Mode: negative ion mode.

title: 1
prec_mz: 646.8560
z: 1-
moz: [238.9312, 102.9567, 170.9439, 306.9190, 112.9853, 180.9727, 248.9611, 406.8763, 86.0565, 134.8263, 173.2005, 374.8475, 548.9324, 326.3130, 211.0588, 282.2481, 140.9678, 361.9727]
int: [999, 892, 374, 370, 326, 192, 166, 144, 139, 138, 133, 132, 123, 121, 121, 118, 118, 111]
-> Likely inorganic or metal-containing ion. RT = 405 s CE 30.

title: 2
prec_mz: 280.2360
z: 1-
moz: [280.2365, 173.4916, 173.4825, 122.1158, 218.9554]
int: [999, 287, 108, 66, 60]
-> Ion formula probably C18H31O2-. The selected precursor is its M+1 isotope peak. RT = 391 s CE 30.

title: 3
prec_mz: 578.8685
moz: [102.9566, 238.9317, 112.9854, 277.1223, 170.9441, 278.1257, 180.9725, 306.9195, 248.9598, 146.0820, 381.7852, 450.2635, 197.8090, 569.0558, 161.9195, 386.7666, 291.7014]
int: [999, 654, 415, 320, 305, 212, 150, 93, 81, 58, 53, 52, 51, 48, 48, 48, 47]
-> Likely inorganic or metal-containing ion. The spectrum may be mixed. RT = 398 s CE 30.

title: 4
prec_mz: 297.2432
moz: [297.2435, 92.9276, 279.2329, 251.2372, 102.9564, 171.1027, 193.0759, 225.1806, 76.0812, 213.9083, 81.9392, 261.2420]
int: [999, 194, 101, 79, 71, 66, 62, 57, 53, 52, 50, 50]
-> Losses from the precursor: H2O to 279.2329, CH2O2 to 251.2372. Ion formula probably C18H33O3-. RT = 411 s CE 30.

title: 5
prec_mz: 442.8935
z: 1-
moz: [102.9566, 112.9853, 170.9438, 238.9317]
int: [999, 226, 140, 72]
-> Likely inorganic or metal-containing ion. RT = 400 s CE 30.

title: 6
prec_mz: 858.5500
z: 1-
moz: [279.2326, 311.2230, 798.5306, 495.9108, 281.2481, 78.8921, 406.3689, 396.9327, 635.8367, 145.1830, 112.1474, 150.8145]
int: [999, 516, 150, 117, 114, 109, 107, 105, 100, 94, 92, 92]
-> Losses from the precursor: C2H4O2 to 798.5306. A weak lead: PC 36:4;O2, C44H80NO10P, [M+HCOO]-. RT = 407 s CE 30.

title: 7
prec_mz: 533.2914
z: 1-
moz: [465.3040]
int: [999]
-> Likely formula C27H46O4S ([M-H+HCOONa]-, ion C28H46NaO6S-). Class: Steroids and steroid derivatives. This ion alone may not settle the call. RT = 405 s CE 30.

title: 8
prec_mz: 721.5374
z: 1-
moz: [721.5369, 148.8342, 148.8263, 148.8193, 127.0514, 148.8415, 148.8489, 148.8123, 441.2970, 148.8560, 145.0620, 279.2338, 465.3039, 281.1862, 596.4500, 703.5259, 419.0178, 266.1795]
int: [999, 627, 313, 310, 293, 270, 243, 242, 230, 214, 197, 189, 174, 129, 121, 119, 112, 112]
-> Losses from the precursor: H2O to 703.5259. Formula: undetermined. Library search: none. RT = 404 s CE 30.

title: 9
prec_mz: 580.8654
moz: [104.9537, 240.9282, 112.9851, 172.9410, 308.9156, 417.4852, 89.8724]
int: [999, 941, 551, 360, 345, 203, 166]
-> Likely inorganic or metal-containing ion. RT = 391 s CE 30.

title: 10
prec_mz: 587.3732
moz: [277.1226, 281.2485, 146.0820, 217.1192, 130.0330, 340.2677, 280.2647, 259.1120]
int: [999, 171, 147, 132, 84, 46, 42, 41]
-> Ion formula probably C30H55N2O7S-. RT = 399 s CE 30.

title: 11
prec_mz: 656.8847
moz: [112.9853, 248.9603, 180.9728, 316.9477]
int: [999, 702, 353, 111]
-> Likely inorganic or metal-containing ion. RT = 402 s CE 30.

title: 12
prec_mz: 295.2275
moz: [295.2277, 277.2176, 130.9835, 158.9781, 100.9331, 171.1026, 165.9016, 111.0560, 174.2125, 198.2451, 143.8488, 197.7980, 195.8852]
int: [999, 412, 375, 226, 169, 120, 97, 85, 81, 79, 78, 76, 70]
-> Losses from the precursor: H2O to 277.2176. Composition C18H31O3-; not identified further. RT = 396 s CE 30.

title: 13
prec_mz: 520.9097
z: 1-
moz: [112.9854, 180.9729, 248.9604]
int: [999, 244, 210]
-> Likely inorganic or metal-containing ion. RT = 389 s CE 30.

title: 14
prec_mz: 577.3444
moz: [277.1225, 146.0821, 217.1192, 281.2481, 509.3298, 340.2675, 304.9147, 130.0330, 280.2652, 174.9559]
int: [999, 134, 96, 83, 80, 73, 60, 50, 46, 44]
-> Likely formula C29H54N2O5S ([M+Cl]-, ion C29H54ClN2O5S-). This ion alone may not settle the call. RT = 400 s CE 30.

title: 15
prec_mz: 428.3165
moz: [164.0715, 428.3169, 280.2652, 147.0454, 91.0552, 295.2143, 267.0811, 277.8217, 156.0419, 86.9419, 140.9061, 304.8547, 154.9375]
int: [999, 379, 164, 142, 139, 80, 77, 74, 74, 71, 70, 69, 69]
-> Fragment formulas: 280.2652 C18H34NO-, 164.0715 C9H10NO2-. A weak lead: FA 18:1 amide of phenylalanine, C27H43NO3, [M-H]-. RT = 390 s CE 30.

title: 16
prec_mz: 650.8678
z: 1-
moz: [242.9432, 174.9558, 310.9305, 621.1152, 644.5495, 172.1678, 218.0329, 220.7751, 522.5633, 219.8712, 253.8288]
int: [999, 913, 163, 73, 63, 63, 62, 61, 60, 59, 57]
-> Likely inorganic or metal-containing ion. This scan alone may not settle the call. RT = 390 s CE 30.

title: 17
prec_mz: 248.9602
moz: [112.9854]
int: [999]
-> Likely inorganic or metal-containing ion. RT = 392 s CE 30.

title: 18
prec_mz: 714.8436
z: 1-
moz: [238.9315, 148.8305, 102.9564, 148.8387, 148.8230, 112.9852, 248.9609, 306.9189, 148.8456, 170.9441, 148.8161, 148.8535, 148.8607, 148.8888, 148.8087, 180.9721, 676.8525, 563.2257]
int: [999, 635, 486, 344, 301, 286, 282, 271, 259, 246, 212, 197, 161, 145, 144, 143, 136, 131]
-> Reads as salt cluster ion (C10H10O20ClNa10-). RT = 401 s CE 30.

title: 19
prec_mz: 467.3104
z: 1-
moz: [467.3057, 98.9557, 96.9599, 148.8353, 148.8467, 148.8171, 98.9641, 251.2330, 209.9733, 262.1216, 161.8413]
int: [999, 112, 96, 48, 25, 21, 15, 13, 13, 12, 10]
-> Ion formula probably C27H45O4S-. The selected precursor is its M+2 isotope peak. RT = 406 s CE 30.

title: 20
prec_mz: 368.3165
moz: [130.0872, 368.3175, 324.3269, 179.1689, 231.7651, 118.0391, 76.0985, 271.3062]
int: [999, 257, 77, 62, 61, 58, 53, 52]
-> Fragments: 324.3269 C21H42NO-, 130.0872 C6H12NO2-. Tentatively Leu-C16:0, CCCCCCCCCCCCCCCC(=O)NC(CC(C)C)C(=O)O or a related isomer (C22H43NO3, [M-H]-). The spectrum may be mixed. RT = 399 s CE 30.
Candidates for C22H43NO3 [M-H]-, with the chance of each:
- 0.49 Leu-C16:0, CCCCCCCCCCCCCCCC(=O)NC(CC(C)C)C(=O)O
- 0.13 N-Palmitoyl isoleucine, CCCCCCCCCCCCCCCC(=O)NC(C(=O)O)C(C)CC
- 0.04 6-(hexadecanoylamino)hexanoic acid, CCCCCCCCCCCCCCCC(=O)NCCCCCC(=O)O
- 0.34 other

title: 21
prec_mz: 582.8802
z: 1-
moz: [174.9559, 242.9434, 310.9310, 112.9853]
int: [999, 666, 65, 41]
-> Likely inorganic or metal-containing ion. RT = 398 s CE 30.

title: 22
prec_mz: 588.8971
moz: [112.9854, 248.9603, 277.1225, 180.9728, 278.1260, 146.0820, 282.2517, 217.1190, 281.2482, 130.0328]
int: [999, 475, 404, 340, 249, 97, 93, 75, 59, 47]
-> Likely inorganic or metal-containing ion. The spectrum may be mixed. RT = 398 s CE 30.

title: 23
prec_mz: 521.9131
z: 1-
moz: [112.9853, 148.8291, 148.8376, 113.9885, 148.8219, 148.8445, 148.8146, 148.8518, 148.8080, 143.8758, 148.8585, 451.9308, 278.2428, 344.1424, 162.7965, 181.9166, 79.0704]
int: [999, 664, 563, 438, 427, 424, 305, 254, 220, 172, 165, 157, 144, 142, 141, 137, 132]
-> Likely inorganic or metal-containing ion. RT = 394 s CE 30.

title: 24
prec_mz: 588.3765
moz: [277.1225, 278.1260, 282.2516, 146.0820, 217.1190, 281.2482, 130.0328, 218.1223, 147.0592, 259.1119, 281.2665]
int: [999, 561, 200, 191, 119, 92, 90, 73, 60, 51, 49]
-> Ion formula probably C30H55N2O7S-. The selected precursor is its M+1 isotope peak. The spectrum may be mixed. RT = 395 s CE 30.

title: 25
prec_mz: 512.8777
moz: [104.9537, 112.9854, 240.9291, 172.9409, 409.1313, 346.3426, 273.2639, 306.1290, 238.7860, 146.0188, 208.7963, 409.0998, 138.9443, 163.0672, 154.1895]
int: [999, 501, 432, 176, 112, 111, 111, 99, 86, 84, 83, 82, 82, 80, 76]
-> Likely inorganic or metal-containing ion. RT = 398 s CE 30.

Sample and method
Species: Helicoverpa armigera
Acquired on: Thermo Fusion Tribrid Orbitrap
Study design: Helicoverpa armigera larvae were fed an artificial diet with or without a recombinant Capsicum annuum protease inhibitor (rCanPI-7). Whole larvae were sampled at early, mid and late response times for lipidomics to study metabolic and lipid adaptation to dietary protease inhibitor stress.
Time: early response (0.5-6 h)
Method: negative mode
Material: whole larvae
Medium: artificial diet
Treatment: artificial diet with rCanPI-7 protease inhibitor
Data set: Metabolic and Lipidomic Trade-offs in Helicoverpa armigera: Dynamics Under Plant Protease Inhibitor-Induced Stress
